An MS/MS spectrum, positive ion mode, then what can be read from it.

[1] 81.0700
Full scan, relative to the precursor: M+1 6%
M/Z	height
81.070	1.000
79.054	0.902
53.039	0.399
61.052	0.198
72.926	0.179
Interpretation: The ion is C6H9+. Possibly formed in the source. Observed at 395 s. CE 35.

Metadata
Organism: Vibrio cholerae
Instrument: Thermo Fusion Orbitrap
Study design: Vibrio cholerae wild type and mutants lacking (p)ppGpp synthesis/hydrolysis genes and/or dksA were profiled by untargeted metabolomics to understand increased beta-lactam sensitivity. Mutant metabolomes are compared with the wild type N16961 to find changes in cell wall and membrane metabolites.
This injection: material: bacterial cells; method: rp pos; strain: N16961 background; sample source: Bacterial origin; factor: mutanat
Project: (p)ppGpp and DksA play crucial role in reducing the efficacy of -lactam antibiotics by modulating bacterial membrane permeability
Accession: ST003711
